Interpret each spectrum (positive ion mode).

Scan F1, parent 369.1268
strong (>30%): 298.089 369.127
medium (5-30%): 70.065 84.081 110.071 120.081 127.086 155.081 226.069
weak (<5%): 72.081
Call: Likely formula C14H22N2O8 ([M+Na]+, ion C14H22N2NaO8+). Estimated probability 0.74. tR 1.0 min.
Assigned peaks: m/z 369.127 C14H22N2NaO8+ precursor | m/z 298.089 C11H17NNaO7+ (loss of C3H5NO) | m/z 226.069 C8H13NNaO5+ | m/z 155.081 C7H11N2O2+ | m/z 127.086 C6H11N2O+ | m/z 120.081 C8H10N+ | m/z 84.081 C5H10N+ | m/z 72.081 C4H10N+ | m/z 70.065 C4H8N+
Candidates for C14H22N2O8 [M+Na]+, with the chance of each: 17% (anNAM)-A, CC(=O)NC1C2OCC(O2)C(O)C1OC(C)C(=O)NC(C)C(=O)O (in silico) | 83% not listed

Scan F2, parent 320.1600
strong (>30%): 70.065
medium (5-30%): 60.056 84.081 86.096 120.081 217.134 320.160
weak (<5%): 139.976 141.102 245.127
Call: [M+H]+ of C16H21N3O4; probably Pro-Phe-Gly, O=C(O)CNC(=O)C(Cc1ccccc1)NC(=O)C1CCCN1 or a near isomer. Likely class: Polypeptides. Estimated probability 0.75. tR 1.0 min.
Assigned peaks: m/z 320.160 C16H22N3O4+ precursor | m/z 217.134 C13H17N2O+ | m/z 141.102 C7H13N2O+ | m/z 120.081 C8H10N+ | m/z 86.096 C5H12N+ | m/z 84.081 C5H10N+ | m/z 70.065 C4H8N+
Candidates for C16H21N3O4 [M+H]+, with the chance of each: 75% Pro-Phe-Gly, O=C(O)CNC(=O)C(Cc1ccccc1)NC(=O)C1CCCN1 | 25% not listed

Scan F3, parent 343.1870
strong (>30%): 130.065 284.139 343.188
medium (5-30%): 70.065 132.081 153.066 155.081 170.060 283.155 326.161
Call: [M+H]+ of C17H22N6O2; a weak lead is NC(N)=NCCCC1NC(=O)C(Cc2c[nH]c3ccccc23)NC1=O or something close to it. Estimated probability 0.55. tR 1.0 min.
Assigned peaks: m/z 343.188 C17H23N6O2+ precursor | m/z 326.161 C17H20N5O2+ (loss of NH3) | m/z 284.139 C16H18N3O2+ (loss of CH5N3) | m/z 283.155 C16H19N4O+ (loss of CH4N2O) | m/z 170.060 C11H8NO+ | m/z 155.081 C7H11N2O2+ | m/z 153.066 C7H9N2O2+ | m/z 132.081 C9H10N+ | m/z 130.065 C9H8N+ | m/z 70.065 C4H8N+
Candidates for C17H22N6O2 [M+H]+, with the chance of each: 55% NC(N)=NCCCC1NC(=O)C(Cc2c[nH]c3ccccc23)NC1=O | 45% not listed

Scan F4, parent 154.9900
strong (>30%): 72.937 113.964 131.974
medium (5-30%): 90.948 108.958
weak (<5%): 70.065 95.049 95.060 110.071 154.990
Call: Likely inorganic or metal-containing ion. Estimated probability 0.80. tR 1.0 min.

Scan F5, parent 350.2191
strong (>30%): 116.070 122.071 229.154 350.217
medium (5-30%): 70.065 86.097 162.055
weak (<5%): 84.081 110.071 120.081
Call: Fragments with one fitting formula: 122.071 C6H8N3+, 116.070 C5H10NO2+, 86.097 C5H12N+, 70.065 C4H8N+. Possible markers: 86.097 (leucine or isoleucine immonium). tR 1.1 min.

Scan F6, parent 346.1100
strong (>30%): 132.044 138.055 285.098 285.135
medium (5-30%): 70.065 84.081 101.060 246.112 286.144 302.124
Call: Fragments with one fitting formula: 138.055 C7H8NO2+, 101.060 C5H9O2+, 84.081 C5H10N+, 70.065 C4H8N+. tR 1.1 min.

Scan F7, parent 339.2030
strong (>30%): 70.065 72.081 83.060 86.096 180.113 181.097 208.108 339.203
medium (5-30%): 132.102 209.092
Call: Fragments with one fitting formula: 132.102 C6H14NO2+, 86.096 C5H12N+, 83.060 C4H7N2+, 72.081 C4H10N+, 70.065 C4H8N+. Possible markers: 86.096 (leucine or isoleucine immonium), 70.065 (proline immonium). tR 1.1 min.

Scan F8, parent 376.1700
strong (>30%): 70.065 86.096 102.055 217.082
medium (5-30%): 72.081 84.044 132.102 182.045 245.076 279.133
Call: [M+H]+ of C15H25N3O8; a weak lead is Asp-Glu-Leu, CC(C)CC(NC(=O)C(CCC(=O)O)NC(=O)C(N)CC(=O)O)C(=O)O or something close to it. Estimated probability 0.50. tR 1.1 min.
Assigned peaks: m/z 279.133 C14H19N2O4+ (loss of CH7NO4) | m/z 245.076 C9H13N2O6+ | m/z 217.082 C8H13N2O5+ | m/z 182.045 C8H8NO4+ | m/z 132.102 C6H14NO2+ | m/z 102.055 C4H8NO2+ | m/z 86.096 C5H12N+ | m/z 84.044 C4H6NO+ | m/z 72.081 C4H10N+ | m/z 70.065 C4H8N+
Candidates for C15H25N3O8 [M+H]+, with the chance of each: 9% Asp-Glu-Ile, CCC(C)C(NC(=O)C(CCC(=O)O)NC(=O)C(N)CC(=O)O)C(=O)O | 8% Asp-Glu-Leu, CC(C)CC(NC(=O)C(CCC(=O)O)NC(=O)C(N)CC(=O)O)C(=O)O | 83% not listed

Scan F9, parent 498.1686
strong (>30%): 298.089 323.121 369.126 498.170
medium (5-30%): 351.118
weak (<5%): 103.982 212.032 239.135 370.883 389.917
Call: [M+Na]+ of C19H29N3O11; probably (anNAM)-Ae, CC(=O)NC1C2OCC(O2)C(O)C1OC(C)C(=O)NC(C)C(=O)NC(CCC(=O)O)C(=O)O or a near isomer. This scan alone may not settle the call. Estimated probability 0.79. tR 1.1 min.
Assigned peaks: m/z 498.170 C19H29N3NaO11+ precursor | m/z 369.126 C14H22N2NaO8+ | m/z 351.118 C16H19N2O7+ | m/z 323.121 C13H20N2NaO6+ | m/z 298.089 C11H17NNaO7+ | m/z 212.032 C10H7NNaO3+
Candidates for C19H29N3O11 [M+Na]+, with the chance of each: 79% (anNAM)-Ae, CC(=O)NC1C2OCC(O2)C(O)C1OC(C)C(=O)NC(C)C(=O)NC(CCC(=O)O)C(=O)O | 21% not listed

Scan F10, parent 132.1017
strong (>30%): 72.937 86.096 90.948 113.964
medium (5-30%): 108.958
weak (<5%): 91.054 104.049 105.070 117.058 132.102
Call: The ion is C6H14NO2+. Much of the strong signal is not assigned to this ion. tR 1.1 min.

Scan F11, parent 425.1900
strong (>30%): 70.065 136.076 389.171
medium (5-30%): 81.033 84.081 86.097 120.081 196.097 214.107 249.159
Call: Likely formula C20H28N2O8 ([M+H]+, ion C20H29N2O8+). This scan alone may not settle the call. Estimated probability 0.83. tR 1.1 min.
Assigned peaks: m/z 389.171 C20H25N2O6+ (loss of 2 H2O) | m/z 214.107 C10H16NO4+ | m/z 196.097 C10H14NO3+ | m/z 136.076 C8H10NO+ | m/z 120.081 C8H10N+ | m/z 86.097 C5H12N+ | m/z 84.081 C5H10N+ | m/z 81.033 C5H5O+ | m/z 70.065 C4H8N+
Candidates for C20H28N2O8 [M+H]+, with the chance of each: 8% O=C(O)C(Cc1ccccc1)NC(=O)C1CCCN1CC(=O)C(O)C(O)C(O)CO (in silico) | 7% O=C(O)C(Cc1ccccc1)NC(=O)C1CCCN1CC1(O)OC(CO)C(O)C1O (in silico) | 85% not listed

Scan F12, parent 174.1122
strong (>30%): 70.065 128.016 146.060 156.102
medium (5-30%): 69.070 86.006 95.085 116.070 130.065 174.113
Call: Likely formula C8H15NO3 ([M+H]+, ion C8H16NO3+). Estimated probability 0.86. tR 1.1 min.
Assigned peaks: m/z 174.113 C8H16NO3+ precursor | m/z 156.102 C8H14NO2+ (loss of H2O) | m/z 116.070 C5H10NO2+ (loss of C3H6O) | m/z 95.085 C7H11+ (loss of CH5NO3) | m/z 70.065 C4H8N+ | m/z 69.070 C5H9+
Candidates for C8H15NO3 [M+H]+, with the chance of each: 23% swainsonine, OC1CN2CCCC(O)C2C1O | 15% 4-(hydroxymethyl)-8-azabicyclo[3.2.1]octane-2,3-diol, OCC1C2CCC(N2)C(O)C1O | 7% 1-(hydroxymethyl)-2,3,5,6,7,8-hexahydropyrrolizine-1,2-diol, OCC1(O)C(O)CN2CCCC21 | 55% not listed

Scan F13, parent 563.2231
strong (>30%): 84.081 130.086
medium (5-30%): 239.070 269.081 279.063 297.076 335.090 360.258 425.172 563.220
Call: Tentative composition C27H35N2O11+. Estimated probability 0.72. tR 1.1 min.
Assigned peaks: m/z 563.220 C27H35N2O11+ precursor | m/z 297.076 C17H13O5+ | m/z 269.081 C16H13O4+ | m/z 239.070 C15H11O3+ | m/z 130.086 C6H12NO2+ | m/z 84.081 C5H10N+

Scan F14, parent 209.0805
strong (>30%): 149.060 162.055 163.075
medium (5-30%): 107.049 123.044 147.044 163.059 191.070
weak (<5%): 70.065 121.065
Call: Likely formula C11H12O4 ([M+H]+, ion C11H13O4+). Estimated probability 0.70. tR 1.2 min.
Assigned peaks: m/z 191.070 C11H11O3+ (loss of H2O) | m/z 163.075 C10H11O2+ (loss of CH2O2) | m/z 149.060 C9H9O2+ (loss of C2H4O2) | m/z 147.044 C9H7O2+ (loss of C2H6O2) | m/z 123.044 C7H7O2+ (loss of C4H6O2) | m/z 107.049 C7H7O+
Candidates for C11H12O4 [M+H]+, with the chance of each: 24% 5-(3,4-Dihydroxybenzyl)-4,5-dihydrofuran-2(3H)-one, O=C1CCC(Cc2ccc(O)c(O)c2)O1 | 8% 5-(3',5'-dihydroxyphenyl)-gamma-valerolactone, O=C1CCC(Cc2cc(O)cc(O)c2)O1 | 68% not listed

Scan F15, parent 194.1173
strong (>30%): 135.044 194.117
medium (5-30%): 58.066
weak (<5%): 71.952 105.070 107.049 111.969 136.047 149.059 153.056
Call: [M]+ of C11H16NO2; a weak lead is (4-carboxyphenyl)methyl-trimethylazanium, C[N+](C)(C)Cc1ccc(C(=O)O)cc1 or something close to it. Estimated probability 0.52. tR 1.2 min.
Assigned peaks: m/z 194.117 C11H16NO2+ precursor | m/z 135.044 C8H7O2+ (loss of C3H9N) | m/z 107.049 C7H7O+ (loss of C4H9NO) | m/z 105.070 C8H9+ (loss of C3H7NO2) | m/z 58.066 C3H8N+
Candidates for C11H16NO2 [M]+, with the chance of each: 35% (4-carboxyphenyl)methyl-trimethylazanium, C[N+](C)(C)Cc1ccc(C(=O)O)cc1 | 6% (3-carboxyphenyl)methyl-trimethylazanium, C[N+](C)(C)Cc1cccc(C(=O)O)c1 | 59% not listed

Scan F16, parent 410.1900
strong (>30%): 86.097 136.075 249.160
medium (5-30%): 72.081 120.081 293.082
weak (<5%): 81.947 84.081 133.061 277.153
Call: Likely formula C19H27N3O7 ([M+H]+, ion C19H28N3O7+). Estimated probability 0.96. tR 1.2 min.
Assigned peaks: m/z 249.160 C14H21N2O2+ | m/z 136.075 C8H10NO+ | m/z 133.061 C4H9N2O3+ | m/z 120.081 C8H10N+ | m/z 86.097 C5H12N+ | m/z 84.081 C5H10N+ | m/z 72.081 C4H10N+
Candidates for C19H27N3O7 [M+H]+, with the chance of each: 13% Leu-Tyr-Asp, CC(C)CC(N)C(=O)NC(Cc1ccc(O)cc1)C(=O)NC(CC(=O)O)C(=O)O | 4% Tyr-Leu-Asp, CC(C)CC(NC(=O)C(N)Cc1ccc(O)cc1)C(=O)NC(CC(=O)O)C(=O)O | 83% not listed

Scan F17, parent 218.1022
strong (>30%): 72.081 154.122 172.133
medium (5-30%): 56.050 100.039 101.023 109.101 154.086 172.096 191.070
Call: The ion is C9H16NO5+. tR 1.2 min.

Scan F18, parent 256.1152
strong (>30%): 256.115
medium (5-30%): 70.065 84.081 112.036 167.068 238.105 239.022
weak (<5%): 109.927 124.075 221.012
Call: Likely formula C10H19NO5 ([M+Na]+, ion C10H19NNaO5+). Estimated probability 0.97. tR 1.2 min.
Assigned peaks: m/z 256.115 C10H19NNaO5+ precursor | m/z 238.105 C10H17NNaO4+ (loss of H2O) | m/z 167.068 C7H12NaO3+ (loss of C3H7NO2) | m/z 124.075 C7H10NO+ | m/z 112.036 C3H7NNaO2+ | m/z 84.081 C5H10N+ | m/z 70.065 C4H8N+

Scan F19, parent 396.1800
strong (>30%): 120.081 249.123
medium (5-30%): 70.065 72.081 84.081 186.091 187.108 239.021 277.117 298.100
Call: Fragments with one fitting formula: 120.081 C8H10N+, 84.081 C5H10N+, 72.081 C4H10N+, 70.065 C4H8N+. Possible markers: 120.081 (phenylalanine immonium). tR 1.2 min.

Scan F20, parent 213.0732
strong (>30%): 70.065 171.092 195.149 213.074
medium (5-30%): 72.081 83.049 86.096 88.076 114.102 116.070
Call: Fragments with one fitting formula: 83.049 C5H7O+, 70.065 C4H8N+. Possible markers: 70.065 (proline immonium). tR 1.2 min.

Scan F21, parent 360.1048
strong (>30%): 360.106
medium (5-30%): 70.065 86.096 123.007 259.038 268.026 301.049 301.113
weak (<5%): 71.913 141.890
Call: Fragments with one fitting formula: 86.096 C5H12N+, 70.065 C4H8N+. Possible markers: 86.096 (leucine or isoleucine immonium), 70.065 (proline immonium). tR 1.2 min.

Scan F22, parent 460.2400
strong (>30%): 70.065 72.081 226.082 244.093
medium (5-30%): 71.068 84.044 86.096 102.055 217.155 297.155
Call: Tentative composition C19H34N5O8+. This spectrum alone may not be enough to confirm it. Estimated probability 0.72. tR 1.2 min.
Assigned peaks: m/z 244.093 C9H14N3O5+ | m/z 226.082 C9H12N3O4+ | m/z 217.155 C10H21N2O3+ | m/z 102.055 C4H8NO2+ | m/z 86.096 C5H12N+ | m/z 84.044 C4H6NO+ | m/z 72.081 C4H10N+ | m/z 70.065 C4H8N+

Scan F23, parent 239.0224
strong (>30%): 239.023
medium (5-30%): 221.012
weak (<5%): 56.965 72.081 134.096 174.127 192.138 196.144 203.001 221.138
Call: Formula candidates: C7H13O5P2+ (30% of fragment height). Mass differences fit H2O to 221.012. tR 1.2 min.

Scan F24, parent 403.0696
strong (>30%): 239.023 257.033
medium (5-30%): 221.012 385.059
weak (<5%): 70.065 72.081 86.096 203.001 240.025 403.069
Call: Formula candidates: C17H15N4O6S+ (100% of fragment height). tR 1.2 min.

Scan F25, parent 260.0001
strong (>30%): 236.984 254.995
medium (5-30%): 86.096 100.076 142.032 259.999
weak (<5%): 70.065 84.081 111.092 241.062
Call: Unknown. tR 1.2 min.

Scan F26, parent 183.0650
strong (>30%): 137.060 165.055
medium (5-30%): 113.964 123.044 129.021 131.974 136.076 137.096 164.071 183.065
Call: [M+H]+ of C9H10O4; best candidate, uncertain: 3,5-Dihydroxyphenylpropionoic acid, O=C(O)CCc1cc(O)cc(O)c1. Estimated probability 0.59. tR 1.3 min.
Assigned peaks: m/z 183.065 C9H11O4+ precursor | m/z 165.055 C9H9O3+ (loss of H2O) | m/z 137.060 C8H9O2+ (loss of CH2O2) | m/z 123.044 C7H7O2+ (loss of C2H4O2)
Candidates for C9H10O4 [M+H]+, with the chance of each: 59% 3,5-Dihydroxyphenylpropionoic acid, O=C(O)CCc1cc(O)cc(O)c1 | 41% not listed

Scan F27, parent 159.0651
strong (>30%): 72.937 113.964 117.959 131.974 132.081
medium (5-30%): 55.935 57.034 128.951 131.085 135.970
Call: Tentative composition C7H11O4+. This spectrum alone may not be enough to confirm it. Much of the strong signal is not assigned to this ion. tR 1.3 min.

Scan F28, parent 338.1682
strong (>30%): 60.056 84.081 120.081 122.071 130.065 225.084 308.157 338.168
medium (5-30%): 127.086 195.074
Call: Likely formula C14H25N3O5 ([M+Na]+, ion C14H25N3NaO5+). Estimated probability 0.86. tR 1.3 min.
Assigned peaks: m/z 338.168 C14H25N3NaO5+ precursor | m/z 308.157 C13H23N3NaO4+ (loss of CH2O) | m/z 225.084 C8H14N2NaO4+ | m/z 195.074 C7H12N2NaO3+ | m/z 130.065 C9H8N+ | m/z 127.086 C6H11N2O+ | m/z 122.071 C6H8N3+ | m/z 120.081 C8H10N+ | m/z 84.081 C5H10N+

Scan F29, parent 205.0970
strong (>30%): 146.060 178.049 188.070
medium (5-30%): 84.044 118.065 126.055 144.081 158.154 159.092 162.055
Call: Likely Tryptophan, NC(Cc1c[nH]c2ccccc12)C(=O)O (C11H12N2O2, [M+H]+). Estimated probability 0.81. tR 1.3 min.
Assigned peaks: m/z 188.070 C11H10NO2+ (loss of NH3) | m/z 162.055 C9H8NO2+ (loss of C2H5N) | m/z 159.092 C10H11N2+ tryptophan immonium | m/z 146.060 C9H8NO+ (loss of C2H5NO) | m/z 144.081 C10H10N+ (loss of CH3NO2) | m/z 126.055 C6H8NO2+ (loss of C5H5N) | m/z 118.065 C8H8N+ (loss of C3H5NO2) | m/z 84.044 C4H6NO+
Candidates for C11H12N2O2 [M+H]+, with the chance of each: 81% Tryptophan, NC(Cc1c[nH]c2ccccc12)C(=O)O | 19% not listed

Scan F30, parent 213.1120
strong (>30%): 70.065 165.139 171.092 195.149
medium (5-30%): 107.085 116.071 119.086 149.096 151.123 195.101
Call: Mass differences fit H2O to 195.101, CH2O2 + H2O to 149.096. Fragments with one fitting formula: 171.092 C11H11N2+, 149.096 C10H13O+, 119.086 C9H11+, 107.085 C8H11+, 70.065 C4H8N+. Possible markers: 70.065 (proline immonium). tR 1.3 min.

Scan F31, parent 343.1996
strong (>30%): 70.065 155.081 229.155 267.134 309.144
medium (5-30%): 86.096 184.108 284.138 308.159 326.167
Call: Fragments with one fitting formula: 155.081 C7H11N2O2+, 86.096 C5H12N+, 70.065 C4H8N+. Possible markers: 86.096 (leucine or isoleucine immonium), 70.065 (proline immonium). tR 1.3 min.

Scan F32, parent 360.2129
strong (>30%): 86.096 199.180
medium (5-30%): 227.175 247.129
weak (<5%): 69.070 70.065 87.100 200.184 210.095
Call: Likely formula C16H29N3O6 ([M+H]+, ion C16H30N3O6+). Estimated probability 1.00. tR 1.3 min.
Assigned peaks: m/z 247.129 C10H19N2O5+ | m/z 227.175 C12H23N2O2+ | m/z 199.180 C11H23N2O+ | m/z 86.096 C5H12N+
Candidates for C16H29N3O6 [M+H]+, with the chance of each: 11% Ile-Ile-Asp, CCC(C)C(N)C(=O)NC(C(=O)NC(CC(=O)O)C(=O)O)C(C)CC | 9% Ile-Leu-Asp, CCC(C)C(N)C(=O)NC(CC(C)C)C(=O)NC(CC(=O)O)C(=O)O | 8% Leu-Ile-Asp, CCC(C)C(NC(=O)C(N)CC(C)C)C(=O)NC(CC(=O)O)C(=O)O | 6% Leu-Leu-Asp, CC(C)CC(N)C(=O)NC(CC(C)C)C(=O)NC(CC(=O)O)C(=O)O | 66% not listed

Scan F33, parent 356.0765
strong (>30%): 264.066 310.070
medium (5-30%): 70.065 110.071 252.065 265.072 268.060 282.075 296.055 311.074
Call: Formula candidates: C18H14NO7+ (66% of fragment height). If right, neutral C18H13NO7, [M+H]+. If C18H14NO7+: fragment formulas: 310.070 C17H12NO5+, 296.055 C16H10NO5+, 282.075 C16H12NO4+, 268.060 C15H10NO4+, 264.066 C16H10NO3+, 252.065 C15H10NO3+. Mass differences fit CH2O2 to 310.070, C2H4O2 to 296.055, C2H2O3 to 282.075. tR 1.3 min.

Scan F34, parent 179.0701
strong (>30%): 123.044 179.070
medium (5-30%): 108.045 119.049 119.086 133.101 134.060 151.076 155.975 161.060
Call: Likely formula C10H10O3 ([M+H]+, ion C10H11O3+). Estimated probability 0.72. tR 1.3 min.
Assigned peaks: m/z 179.070 C10H11O3+ precursor | m/z 161.060 C10H9O2+ (loss of H2O) | m/z 151.076 C9H11O2+ (loss of CO) | m/z 123.044 C7H7O2+ (loss of C3H4O) | m/z 119.049 C8H7O+ (loss of C2H4O2)
Candidates, with the chance of each: 7% Coniferyl aldehyde, COc1cc(C=CC=O)ccc1O as [M+H]+ | 4% 3-(3-hydroxy-4-methoxyphenyl)prop-2-enal, COc1ccc(C=CC=O)cc1O as [M+H]+ | 3% 3-(3,4-dihydroxyphenyl)-2-methylpropanoic acid, CC(Cc1ccc(O)c(O)c1)C(=O)O as [M+H-H2O]+ | 86% not listed

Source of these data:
Species: Homo sapiens
Mass spectrometer: Q Exactive
Preparation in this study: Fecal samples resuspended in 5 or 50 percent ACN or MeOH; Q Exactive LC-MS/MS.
Extract: 5% acetonitrile
Material: feces
Title: Fecal characterization test dataset
